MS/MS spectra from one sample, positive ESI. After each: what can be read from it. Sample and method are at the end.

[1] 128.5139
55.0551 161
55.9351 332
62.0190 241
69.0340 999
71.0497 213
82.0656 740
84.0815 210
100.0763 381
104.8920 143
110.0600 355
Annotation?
Unknown. Observed at 33 s. Energy setting: 57.

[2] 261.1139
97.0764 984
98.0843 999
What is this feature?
Fragments with one fitting formula: 97.0764 C5H9N2+. The spectrum may be mixed. Observed at 52 s. Energy setting: 57.

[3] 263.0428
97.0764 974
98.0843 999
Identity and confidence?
Tentative formulas, best first: C8H12N2O6P+, score 0.35; C11H11N4S2+, score 0.16. Fragments with one fitting formula: 97.0764 C5H9N2+. The spectrum may be mixed. Observed at 53 s. Energy setting: 57.

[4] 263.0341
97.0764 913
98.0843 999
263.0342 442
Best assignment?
Tentative formulas, best first: C8H11N2O6S+, score 0.12. Fragments with one fitting formula: 97.0764 C5H9N2+. Observed at 54 s. Energy setting: 57.

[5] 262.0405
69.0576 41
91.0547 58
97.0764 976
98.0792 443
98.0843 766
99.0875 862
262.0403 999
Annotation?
Unassigned. Observed at 55 s. Energy setting: 57.

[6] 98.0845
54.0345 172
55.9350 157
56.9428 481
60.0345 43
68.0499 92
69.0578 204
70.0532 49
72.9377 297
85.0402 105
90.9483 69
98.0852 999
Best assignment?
Mass differences fit C2H4 to 70.0532. Fragments with one fitting formula: 68.0499 C4H6N+. Observed at 55 s. Energy setting: 57.

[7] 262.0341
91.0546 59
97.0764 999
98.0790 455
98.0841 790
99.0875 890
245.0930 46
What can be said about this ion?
Unassigned. The spectrum may be mixed. Observed at 56 s. Energy setting: 57.

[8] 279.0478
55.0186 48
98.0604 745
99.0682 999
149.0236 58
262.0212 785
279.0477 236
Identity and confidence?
Likely formula C11H14Cl2N2O2 ([M+H]+, ion C11H15Cl2N2O2+). Likely class: Benzene and substituted derivatives. What was isolated is the M+2 isotope of that ion. Observed at 106 s. Energy setting: 57.

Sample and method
Acquired on: Thermo Q Exactive HF hybrid Orbitrap
Material: bacterial growth medium
Run type: medium control
Dose: 20 µM
Treatment: Lofexidinehydrochloride
Medium: Brain Heart Infusion
Sample metadata: sample source: bacterial growth media
Study: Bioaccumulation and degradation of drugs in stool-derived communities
